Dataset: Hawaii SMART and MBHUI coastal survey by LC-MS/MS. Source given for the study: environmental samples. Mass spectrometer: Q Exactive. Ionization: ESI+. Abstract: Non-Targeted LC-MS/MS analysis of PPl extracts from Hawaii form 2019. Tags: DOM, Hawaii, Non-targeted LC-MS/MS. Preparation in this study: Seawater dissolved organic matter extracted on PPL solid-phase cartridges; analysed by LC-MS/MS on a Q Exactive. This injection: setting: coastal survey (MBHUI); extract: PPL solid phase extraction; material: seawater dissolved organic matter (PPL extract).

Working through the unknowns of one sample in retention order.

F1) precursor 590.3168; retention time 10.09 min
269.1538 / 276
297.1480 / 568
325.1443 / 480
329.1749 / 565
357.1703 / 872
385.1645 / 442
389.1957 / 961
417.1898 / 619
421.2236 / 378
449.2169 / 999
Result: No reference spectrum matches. No confident formula.

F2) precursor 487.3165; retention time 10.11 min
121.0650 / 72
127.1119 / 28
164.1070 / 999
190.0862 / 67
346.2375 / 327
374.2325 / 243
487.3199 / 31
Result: Ion formula probably C28H43N2O5+. (p = 0.61)

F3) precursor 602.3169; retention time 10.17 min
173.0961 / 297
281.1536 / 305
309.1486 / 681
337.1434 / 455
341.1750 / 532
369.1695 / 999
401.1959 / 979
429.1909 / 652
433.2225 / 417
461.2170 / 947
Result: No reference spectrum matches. No confident formula.

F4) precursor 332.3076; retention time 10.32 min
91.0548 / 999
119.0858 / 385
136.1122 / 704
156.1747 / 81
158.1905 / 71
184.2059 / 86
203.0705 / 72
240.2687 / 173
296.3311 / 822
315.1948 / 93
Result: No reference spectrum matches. No confident formula. Neutral losses: HCl to 296.3311. Fragments with one fitting formula: 158.1905 C10H24N+, 156.1747 C10H22N+, 136.1122 C9H14N+, 119.0858 C9H11+, 91.0548 C7H7+. Often a marker: 91.0548 (benzyl or tropylium); isomers are possible.

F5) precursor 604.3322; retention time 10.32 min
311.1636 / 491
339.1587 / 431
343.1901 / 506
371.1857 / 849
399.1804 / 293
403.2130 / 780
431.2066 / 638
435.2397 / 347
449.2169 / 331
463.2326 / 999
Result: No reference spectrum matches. No confident formula.

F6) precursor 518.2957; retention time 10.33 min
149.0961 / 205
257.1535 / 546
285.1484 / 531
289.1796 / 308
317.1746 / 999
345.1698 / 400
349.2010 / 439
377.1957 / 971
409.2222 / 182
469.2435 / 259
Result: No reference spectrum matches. No confident formula.

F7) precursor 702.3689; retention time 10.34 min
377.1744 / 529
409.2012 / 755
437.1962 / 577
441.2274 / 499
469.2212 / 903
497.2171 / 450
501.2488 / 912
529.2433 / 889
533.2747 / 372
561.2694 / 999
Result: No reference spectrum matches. No confident formula.

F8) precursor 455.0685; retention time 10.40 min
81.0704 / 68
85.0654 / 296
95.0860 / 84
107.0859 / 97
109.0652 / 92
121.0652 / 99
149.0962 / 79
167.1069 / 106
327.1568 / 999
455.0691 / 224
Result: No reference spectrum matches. No confident formula. Fragments with one fitting formula: 121.0652 C8H9O+, 109.0652 C7H9O+, 107.0859 C8H11+, 95.0860 C7H11+, 85.0654 C5H9O+.

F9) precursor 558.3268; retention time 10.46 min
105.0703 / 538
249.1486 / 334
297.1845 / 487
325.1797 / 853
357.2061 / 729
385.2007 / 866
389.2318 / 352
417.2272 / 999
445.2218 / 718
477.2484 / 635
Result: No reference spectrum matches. No confident formula. Fragments with one fitting formula: 105.0703 C8H9+.

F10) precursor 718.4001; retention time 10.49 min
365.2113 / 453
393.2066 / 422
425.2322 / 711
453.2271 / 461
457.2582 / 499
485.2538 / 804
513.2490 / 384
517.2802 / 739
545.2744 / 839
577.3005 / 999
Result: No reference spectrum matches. No confident formula.

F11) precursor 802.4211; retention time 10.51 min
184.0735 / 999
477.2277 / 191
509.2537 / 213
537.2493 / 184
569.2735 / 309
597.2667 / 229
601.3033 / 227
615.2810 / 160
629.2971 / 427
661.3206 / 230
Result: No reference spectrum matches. No confident formula.

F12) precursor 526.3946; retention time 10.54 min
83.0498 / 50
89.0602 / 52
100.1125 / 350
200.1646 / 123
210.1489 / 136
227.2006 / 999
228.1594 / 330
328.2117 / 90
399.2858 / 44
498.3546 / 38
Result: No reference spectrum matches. No confident formula. Fragments with one fitting formula: 100.1125 C6H14N+, 89.0602 C4H9O2+.

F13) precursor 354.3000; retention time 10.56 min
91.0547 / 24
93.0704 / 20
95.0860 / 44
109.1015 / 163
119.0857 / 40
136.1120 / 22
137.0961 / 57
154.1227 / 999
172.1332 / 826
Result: Fragment formulas: 172.1332 C9H18NO2+, 154.1227 C9H16NO+, 137.0961 C9H13O+, 119.0857 C9H11+, 109.1015 C8H13+, 95.0860 C7H11+. [M+H]+ of C21H39NO3; a weak lead is 2-[1-[(dodecanoylamino)methyl]cyclohexyl]acetic acid, CCCCCCCCCCCC(=O)NCC1(CC(=O)O)CCCCC1 or something close to it. (p = 0.50).
Ranked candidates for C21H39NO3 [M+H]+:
2-[1-[(dodecanoylamino)methyl]cyclohexyl]acetic acid, CCCCCCCCCCCC(=O)NCC1(CC(=O)O)CCCCC1, p=0.50
none of these, p=0.50

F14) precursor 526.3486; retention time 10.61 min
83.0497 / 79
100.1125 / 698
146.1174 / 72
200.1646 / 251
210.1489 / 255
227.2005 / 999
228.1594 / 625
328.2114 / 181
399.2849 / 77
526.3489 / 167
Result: Ion C27H48N3O7+, likely [M+H]+ of C27H47N3O7; structure open. Class: Peptidomimetics. (p = 0.78)

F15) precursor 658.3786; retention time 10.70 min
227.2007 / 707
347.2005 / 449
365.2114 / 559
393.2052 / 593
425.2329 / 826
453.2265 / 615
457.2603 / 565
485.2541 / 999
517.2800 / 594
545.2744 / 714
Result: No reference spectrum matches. No confident formula.

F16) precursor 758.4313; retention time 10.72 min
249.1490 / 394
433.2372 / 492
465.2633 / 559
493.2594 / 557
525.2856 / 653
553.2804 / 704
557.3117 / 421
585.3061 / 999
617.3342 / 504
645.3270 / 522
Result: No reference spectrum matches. No confident formula.

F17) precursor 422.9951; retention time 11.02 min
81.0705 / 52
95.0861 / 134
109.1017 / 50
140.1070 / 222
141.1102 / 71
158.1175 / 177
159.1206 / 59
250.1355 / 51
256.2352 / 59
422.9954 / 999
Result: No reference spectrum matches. Tentative formulas, best first: C14H17BrClN2O6+ (score 0.19, explains 64%). Fragments with one fitting formula: 109.1017 C8H13+, 95.0861 C7H11+, 81.0705 C6H9+.

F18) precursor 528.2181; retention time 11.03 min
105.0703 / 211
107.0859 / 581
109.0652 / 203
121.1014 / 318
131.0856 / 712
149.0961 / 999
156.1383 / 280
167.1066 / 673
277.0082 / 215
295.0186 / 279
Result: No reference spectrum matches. Tentative formulas, best first: C23H34N3O11+ (score 0.43, explains 96%). Fragments with one fitting formula: 131.0856 C10H11+, 121.1014 C9H13+, 109.0652 C7H9O+, 107.0859 C8H11+, 105.0703 C8H9+.

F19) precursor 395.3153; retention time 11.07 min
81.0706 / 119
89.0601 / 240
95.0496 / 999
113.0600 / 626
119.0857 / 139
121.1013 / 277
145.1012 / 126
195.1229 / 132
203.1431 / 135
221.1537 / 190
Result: Ion C24H43O4+, likely [M+H]+ of C24H42O4; structure open. (p = 0.85)

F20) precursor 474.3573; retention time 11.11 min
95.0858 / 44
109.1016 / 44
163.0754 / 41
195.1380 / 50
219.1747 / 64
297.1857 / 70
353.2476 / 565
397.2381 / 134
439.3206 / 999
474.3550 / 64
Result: Ion C29H48NO4+, likely [M+NH4]+ of C29H44O4; structure open. (p = 0.84)

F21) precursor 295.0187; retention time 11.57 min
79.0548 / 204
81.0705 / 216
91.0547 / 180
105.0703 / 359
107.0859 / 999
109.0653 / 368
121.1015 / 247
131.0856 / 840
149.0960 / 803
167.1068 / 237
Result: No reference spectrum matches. No confident formula. Fragments with one fitting formula: 91.0547 C7H7+, 81.0705 C6H9+, 79.0548 C6H7+. Often a marker: 91.0547 (benzyl or tropylium); isomers are possible.

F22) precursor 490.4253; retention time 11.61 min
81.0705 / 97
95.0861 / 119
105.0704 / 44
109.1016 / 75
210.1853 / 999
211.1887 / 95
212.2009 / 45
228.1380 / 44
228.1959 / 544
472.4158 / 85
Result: A weak lead: Cer 31:4;O2, C31H55NO3, [M+H]+. (p = 0.67)

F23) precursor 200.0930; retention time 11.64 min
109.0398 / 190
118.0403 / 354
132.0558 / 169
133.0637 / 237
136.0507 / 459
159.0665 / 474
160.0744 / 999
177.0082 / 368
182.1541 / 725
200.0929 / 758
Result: Composition C10H10N5+; not identified further. This scan alone may not settle the call. (p = 0.91)

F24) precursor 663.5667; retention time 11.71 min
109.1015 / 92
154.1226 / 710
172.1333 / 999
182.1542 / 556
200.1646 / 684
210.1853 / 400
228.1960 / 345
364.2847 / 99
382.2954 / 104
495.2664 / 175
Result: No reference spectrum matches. Tentative formulas, best first: C40H75N2O5+ (score 0.64, explains 82%). Fragments with one fitting formula: 109.1015 C8H13+.

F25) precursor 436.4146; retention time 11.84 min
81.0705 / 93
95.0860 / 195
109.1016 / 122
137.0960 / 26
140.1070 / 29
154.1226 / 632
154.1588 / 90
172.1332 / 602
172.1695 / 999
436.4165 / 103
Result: Ion formula probably C28H54NO2+. (p = 0.54)

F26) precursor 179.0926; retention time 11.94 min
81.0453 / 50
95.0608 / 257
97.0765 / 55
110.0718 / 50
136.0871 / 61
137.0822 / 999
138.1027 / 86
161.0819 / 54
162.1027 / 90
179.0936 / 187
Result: Ion C8H11N4O+, likely [M+H]+ of C8H10N4O; structure open. (p = 0.81)

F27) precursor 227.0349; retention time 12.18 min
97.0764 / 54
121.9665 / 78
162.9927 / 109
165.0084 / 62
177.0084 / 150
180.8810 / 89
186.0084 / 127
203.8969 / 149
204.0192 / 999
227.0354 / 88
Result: Likely iron adduct ion: FeC7H13N3O2+. (p = 0.81)

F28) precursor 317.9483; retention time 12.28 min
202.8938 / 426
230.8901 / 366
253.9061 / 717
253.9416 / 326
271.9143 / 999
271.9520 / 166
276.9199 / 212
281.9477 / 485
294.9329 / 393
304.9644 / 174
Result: Likely inorganic or metal-containing ion. (p = 0.80)

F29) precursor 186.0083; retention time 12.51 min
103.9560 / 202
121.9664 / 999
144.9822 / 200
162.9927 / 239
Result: Likely inorganic or metal-containing ion. (p = 0.80)

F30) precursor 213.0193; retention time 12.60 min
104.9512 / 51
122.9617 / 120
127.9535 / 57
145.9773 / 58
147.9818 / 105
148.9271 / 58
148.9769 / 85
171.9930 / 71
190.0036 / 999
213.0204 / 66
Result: Likely iron adduct ion: FeC6H11N3O2+. (p = 0.89)
